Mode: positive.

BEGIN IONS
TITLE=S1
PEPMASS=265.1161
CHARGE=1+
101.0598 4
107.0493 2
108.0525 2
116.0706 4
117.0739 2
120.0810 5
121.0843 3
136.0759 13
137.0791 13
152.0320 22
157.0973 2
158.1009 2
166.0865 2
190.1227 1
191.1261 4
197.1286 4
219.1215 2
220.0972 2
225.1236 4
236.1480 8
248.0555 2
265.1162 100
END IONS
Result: Likely formula C11H18N2O4 ([M+Na]+, ion C11H18N2NaO4+). A better scan would help confirm this. Observed at 2.2 min.
Peak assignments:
101.0598 = C5H9O2+
107.0493 = C7H7O+
116.0706 = C5H10NO2+
136.0759 = C8H10NO+
152.0320 = C5H7NNaO3+
157.0973 = C7H13N2O2+
166.0865 = C9H12NO2+
197.1286 = C10H17N2O2+
225.1236 = C11H17N2O3+
265.1162 = C11H18N2NaO4+ (precursor)

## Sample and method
Sample origin: Streptomyces atratus
MS platform: Q Exactive
Study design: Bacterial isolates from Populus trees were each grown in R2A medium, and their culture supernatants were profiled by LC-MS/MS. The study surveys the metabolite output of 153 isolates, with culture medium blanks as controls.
Sample: method: C18 reverse phase, positive mode, Q Exactive; extract: methanol-water (1:1); medium: R2A; material: culture supernatant; strain: Streptomyces atratus
Study: Populus trees 153 microbial isolates
Keywords: Populus tree, Plant-microbiome
